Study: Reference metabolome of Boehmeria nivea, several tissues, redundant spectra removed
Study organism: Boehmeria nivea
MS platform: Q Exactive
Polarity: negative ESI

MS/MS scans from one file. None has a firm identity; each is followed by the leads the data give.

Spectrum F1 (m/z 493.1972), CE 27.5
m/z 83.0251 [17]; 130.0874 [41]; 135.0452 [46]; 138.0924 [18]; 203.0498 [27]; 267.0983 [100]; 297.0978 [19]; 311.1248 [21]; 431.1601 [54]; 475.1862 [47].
Low-mass fragments fit 138.0924 C8H12NO-, 130.0874 C6H12NO2-, 83.0251 C3H3N2O-. No confident formula. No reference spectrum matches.

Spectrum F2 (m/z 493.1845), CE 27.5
m/z 59.0138 [100] C2H3O2-; 61.9883 [9]; 71.0138 [44] C3H3O2-; 73.0294 [47] C3H5O2-; 83.0138 [16] C4H3O2-; 89.0244 [16] C3H5O3-; 101.0244 [42] C4H5O3-; 113.0245 [18] C5H5O3-; 161.0454 [20] C6H9O5-; 433.2433 [12].
Ion formula probably C22H34ClO10-.
Possible structures for C22H34O10 [M+Cl]- (probability): CC1=CC(=O)CC(C)(C)C1CCC(C)OC1OC(COC(=O)CC(=O)O)C(O)C(O)C1O 0.18; other 0.82

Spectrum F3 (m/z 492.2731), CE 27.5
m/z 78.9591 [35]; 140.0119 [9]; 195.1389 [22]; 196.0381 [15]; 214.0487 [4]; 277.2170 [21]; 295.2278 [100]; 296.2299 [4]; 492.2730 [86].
Composition C23H43NO8P-; not identified further.

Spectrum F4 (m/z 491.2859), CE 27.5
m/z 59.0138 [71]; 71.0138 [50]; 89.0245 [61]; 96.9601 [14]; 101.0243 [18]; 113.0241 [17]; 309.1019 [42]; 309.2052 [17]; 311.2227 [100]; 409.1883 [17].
Mass differences fit C6H12O6 to 311.2227. Low-mass fragments fit 101.0243 C4H5O3-, 89.0245 C3H5O3-, 71.0138 C3H3O2-, 59.0138 C2H3O2-. No confident formula. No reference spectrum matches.

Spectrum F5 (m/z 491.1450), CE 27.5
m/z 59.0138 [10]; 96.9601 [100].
Low-mass fragments fit 59.0138 C2H3O2-. Candidate ion formulas, none certain: C17H31O14S- (88% of fragment height). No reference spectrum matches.

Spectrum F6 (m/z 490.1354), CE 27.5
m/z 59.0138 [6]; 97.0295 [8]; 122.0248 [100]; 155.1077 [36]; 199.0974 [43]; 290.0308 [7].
Low-mass fragments fit 155.1077 C9H15O2-, 122.0248 C6H4NO2-, 97.0295 C5H5O2-, 59.0138 C2H3O2-. No confident formula. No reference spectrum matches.

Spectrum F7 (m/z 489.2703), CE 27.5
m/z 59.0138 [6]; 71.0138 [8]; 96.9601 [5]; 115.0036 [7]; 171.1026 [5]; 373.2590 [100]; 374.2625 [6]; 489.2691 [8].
Ion formula probably C24H41O10-.

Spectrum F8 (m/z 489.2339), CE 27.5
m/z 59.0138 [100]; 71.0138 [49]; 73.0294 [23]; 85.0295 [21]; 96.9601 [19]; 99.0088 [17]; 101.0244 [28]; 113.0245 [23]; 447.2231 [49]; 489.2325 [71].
Low-mass fragments fit 113.0245 C5H5O3-, 101.0244 C4H5O3-, 99.0088 C4H3O3-, 85.0295 C4H5O2-, 73.0294 C3H5O2-, 71.0138 C3H3O2-, 59.0138 C2H3O2-. No confident formula. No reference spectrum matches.

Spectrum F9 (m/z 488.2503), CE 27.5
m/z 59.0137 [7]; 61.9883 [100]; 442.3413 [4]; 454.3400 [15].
Low-mass fragments fit 59.0137 C2H3O2-. Candidate ion formulas, none certain: C23H38NO10- (50% of fragment height). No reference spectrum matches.

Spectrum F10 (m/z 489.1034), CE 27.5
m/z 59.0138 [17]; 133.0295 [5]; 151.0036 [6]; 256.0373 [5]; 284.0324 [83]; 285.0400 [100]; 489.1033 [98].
C23H21O12-; most likely C23H22O12 as [M-H]-. No structure assigned.

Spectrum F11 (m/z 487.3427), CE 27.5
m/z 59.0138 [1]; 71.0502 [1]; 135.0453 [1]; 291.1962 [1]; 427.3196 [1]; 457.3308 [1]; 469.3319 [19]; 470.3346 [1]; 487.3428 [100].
Composition C30H47O5-; not identified further.

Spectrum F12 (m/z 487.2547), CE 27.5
m/z 59.0138 [69] C2H3O2-; 71.0138 [22] C3H3O2-; 85.0295 [6] C4H5O2-; 87.0087 [6] C3H3O3-; 89.0244 [14] C3H5O3-; 101.0244 [11] C4H5O3-; 113.0244 [7] C5H5O3-; 327.1600 [6]; 371.1502 [21] C21H23O6-; 487.2551 [100] C24H39O10- precursor.
Ion formula probably C24H39O10-.

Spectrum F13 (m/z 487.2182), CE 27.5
m/z 59.0138 [100] C2H3O2-; 71.0138 [17] C3H3O2-; 73.0295 [13] C3H5O2-; 89.0245 [7] C3H5O3-; 101.0246 [7] C4H5O3-; 113.0245 [5] C5H5O3-; 163.1129 [6] C11H15O-; 181.1232 [16] C11H17O2-; 327.1596 [5]; 371.1494 [17].
Ion formula probably C23H35O11-.

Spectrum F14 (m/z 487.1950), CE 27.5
m/z 59.0138 [21] C2H3O2-; 61.9883 [17]; 78.9590 [20] O3P-; 83.0503 [7] C5H7O-; 152.9958 [35] C3H6O5P-; 163.1130 [7] C11H15O-; 209.1182 [100] C12H17O3-; 227.1287 [14] C12H19O4-; 455.1680 [14]; 487.1950 [99] C19H36O12P- precursor.
Ion formula probably C19H36O12P-.

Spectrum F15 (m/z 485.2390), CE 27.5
m/z 59.0138 [100] C2H3O2-; 71.0138 [10] C3H3O2-; 89.0245 [4] C3H5O3-; 113.0244 [4] C5H5O3-.
Ion formula probably C24H37O10-.

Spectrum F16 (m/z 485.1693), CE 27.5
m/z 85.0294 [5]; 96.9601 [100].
Candidate ion formulas, none certain: C19H33O12S- (92% of fragment height). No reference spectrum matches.

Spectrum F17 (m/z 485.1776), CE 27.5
m/z 59.0138 [18] C2H3O2-; 71.0138 [18] C3H3O2-; 85.0294 [18] C4H5O2-; 96.9601 [100]; 101.0244 [11] C4H5O3-; 161.0720 [48] C9H9N2O-; 175.0875 [16] C10H11N2O-; 189.0669 [72] C10H9N2O2-; 203.0824 [15] C11H11N2O2-; 485.1772 [91] C21H29N2O11- precursor.
C21H29N2O11-; most likely C21H30N2O11 as [M-H]-. No structure assigned.

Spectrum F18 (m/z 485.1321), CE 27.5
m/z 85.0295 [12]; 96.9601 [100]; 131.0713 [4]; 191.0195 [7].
Low-mass fragments fit 85.0295 C4H5O2-. Candidate ion formulas, none certain: C23H25N4O4S2- (89% of fragment height). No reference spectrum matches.

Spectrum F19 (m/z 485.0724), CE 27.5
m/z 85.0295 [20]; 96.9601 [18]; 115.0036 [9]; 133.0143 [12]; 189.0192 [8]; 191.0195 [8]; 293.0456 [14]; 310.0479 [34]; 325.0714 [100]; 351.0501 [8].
C23H17O12-; most likely C23H18O12 as [M-H]-. No structure assigned.

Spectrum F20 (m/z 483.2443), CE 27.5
m/z 59.0138 [33] C2H3O2-; 71.0138 [37] C3H3O2-; 73.0295 [19] C3H5O2-; 78.9591 [14]; 85.0294 [19] C4H5O2-; 101.0245 [36] C4H5O3-; 113.0246 [14] C5H5O3-; 152.9960 [22]; 291.1812 [21] C14H27O6-; 423.2231 [100].
C21H39O12-; most likely C19H36O10 as [M+CH3COO]-. No structure assigned.
Possible structures for C19H36O10 [M+CH3COO]- (probability): CCCCCCCCOC1OC(COC2OCC(O)C(O)C2O)C(O)C(O)C1O 0.10; other 0.90

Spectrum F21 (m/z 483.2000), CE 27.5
m/z 59.0138 [31] C2H3O2-; 71.0139 [19] C3H3O2-; 73.0295 [12] C3H5O2-; 89.0246 [23] C3H5O3-; 99.0088 [39] C4H3O3-; 113.0246 [16] C5H5O3-; 149.0456 [28] C5H9O5-; 161.0454 [11] C6H9O5-; 191.0562 [19] C7H11O6-; 447.2232 [100].
Composition C21H36ClO10-; not identified further.

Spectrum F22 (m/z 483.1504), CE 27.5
m/z 59.0138 [100] C2H3O2-; 71.0138 [4] C3H3O2-.
Ion formula probably C22H27O12-.

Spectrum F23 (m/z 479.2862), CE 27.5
m/z 59.0138 [56] C2H3O2-; 61.9883 [14]; 71.0138 [28] C3H3O2-; 73.0294 [11] C3H5O2-; 78.9590 [11]; 85.0295 [13] C4H5O2-; 101.0244 [19] C4H5O3-; 113.0244 [13] C5H5O3-; 152.9958 [10]; 419.2649 [100].
Composition C23H43O10-; not identified further.

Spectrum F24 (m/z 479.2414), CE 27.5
m/z 78.9591 [30] O3P-; 110.9854 [23] CH4O4P-; 167.0115 [21] C4H8O5P-; 171.1025 [8] C9H15O3-; 197.1185 [12] C11H17O3-; 199.1339 [7] C11H19O3-; 211.1340 [14] C12H19O3-; 293.2123 [17] C18H29O3-; 311.2229 [92] C18H31O4-; 479.2415 [100] C22H40O9P- precursor.
Ion formula probably C22H40O9P-.

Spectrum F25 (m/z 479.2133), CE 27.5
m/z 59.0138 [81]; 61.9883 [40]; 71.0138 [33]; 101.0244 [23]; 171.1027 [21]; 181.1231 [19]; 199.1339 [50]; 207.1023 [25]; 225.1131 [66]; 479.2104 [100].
Low-mass fragments fit 101.0244 C4H5O3-, 71.0138 C3H3O2-, 59.0138 C2H3O2-. No confident formula. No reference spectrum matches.

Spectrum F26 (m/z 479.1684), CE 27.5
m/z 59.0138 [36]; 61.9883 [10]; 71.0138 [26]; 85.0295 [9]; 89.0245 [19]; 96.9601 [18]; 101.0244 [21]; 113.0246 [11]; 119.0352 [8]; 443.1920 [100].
Mass differences fit HCl to 443.1920. Low-mass fragments fit 119.0352 C4H7O4-, 113.0246 C5H5O3-, 101.0244 C4H5O3-, 89.0245 C3H5O3-, 85.0295 C4H5O2-, 71.0138 C3H3O2-, 59.0138 C2H3O2-. No confident formula. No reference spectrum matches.

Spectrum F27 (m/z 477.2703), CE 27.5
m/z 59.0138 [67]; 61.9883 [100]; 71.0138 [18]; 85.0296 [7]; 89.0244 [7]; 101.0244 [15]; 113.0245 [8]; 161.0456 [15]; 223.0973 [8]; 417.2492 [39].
Composition C23H41O10-; not identified further.

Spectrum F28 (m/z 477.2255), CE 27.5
m/z 78.9590 [34] O3P-; 110.9852 [30] CH4O4P-; 165.1283 [21] C11H17O-; 167.0117 [20] C4H8O5P-; 181.1237 [14] C11H17O2-; 185.0220 [17] C4H10O6P-; 209.1182 [98] C12H17O3-; 291.1965 [72] C18H27O3-; 309.2070 [78]; 477.2253 [100] C22H38O9P- precursor.
Ion formula probably C22H38O9P-.

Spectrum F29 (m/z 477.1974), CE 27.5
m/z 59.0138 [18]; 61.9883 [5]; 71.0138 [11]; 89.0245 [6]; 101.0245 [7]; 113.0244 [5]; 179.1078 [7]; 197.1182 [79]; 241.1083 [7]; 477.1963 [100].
Low-mass fragments fit 113.0244 C5H5O3-, 101.0245 C4H5O3-, 89.0245 C3H5O3-, 71.0138 C3H3O2-, 59.0138 C2H3O2-. No confident formula. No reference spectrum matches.

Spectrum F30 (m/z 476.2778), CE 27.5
m/z 78.9590 [100] O3P-; 96.9696 [8] H2O4P-; 152.9958 [18] C3H6O5P-; 171.0063 [19] C3H8O6P-; 476.2780 [65] C23H43NO7P- precursor.
[M-H]- of C23H44NO7P; probably GP-NAE 18:2, CCCCCC=CCC=CCCCCCCCC(=O)NCCOP(=O)(O)OCC(O)CO or a near isomer. Class: Glycerophospholipids.
Possible structures for C23H44NO7P [M-H]- (probability): GP-NAE 18:2, CCCCCC=CCC=CCCCCCCCC(=O)NCCOP(=O)(O)OCC(O)CO 0.78; other 0.22

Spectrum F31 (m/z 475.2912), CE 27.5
m/z 59.0138 [18] C2H3O2-; 71.0138 [18] C3H3O2-; 78.9590 [23]; 89.0245 [14] C3H5O3-; 101.0244 [18] C4H5O3-; 113.0971 [9] C7H13O-; 152.9959 [5]; 163.0614 [6] C6H11O5-; 181.0717 [100] C6H13O6-; 293.2121 [75] C18H29O3-.
Ion formula probably C24H43O9-.

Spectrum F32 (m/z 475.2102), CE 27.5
m/z 78.9591 [48] O3P-; 110.9854 [37] CH4O4P-; 163.1129 [13] C11H15O-; 167.0115 [36] C4H8O5P-; 185.0218 [11] C4H10O6P-; 209.1182 [39] C12H17O3-; 245.1908 [17]; 289.1809 [50] C18H25O3-; 307.1916 [33] C18H27O4-; 475.2100 [100] C22H36O9P- precursor.
C22H36O9P-; most likely C22H37O9P as [M-H]-. No structure assigned.

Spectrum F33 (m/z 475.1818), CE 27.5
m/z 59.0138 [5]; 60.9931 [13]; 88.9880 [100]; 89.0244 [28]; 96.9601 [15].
Low-mass fragments fit 89.0244 C3H5O3-, 59.0138 C2H3O2-. No confident formula. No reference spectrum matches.

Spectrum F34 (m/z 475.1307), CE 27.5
m/z 59.0138 [8] C2H3O2-; 71.0138 [20] C3H3O2-; 72.9931 [7] C2HO3-; 89.0244 [9] C3H5O3-; 108.9375 [7]; 115.0036 [39] C4H3O4-; 132.8864 [23]; 133.0143 [100] C4H5O5-; 133.0505 [13] C5H9O4-; 415.1454 [16].
Ion formula probably C16H27O16-.
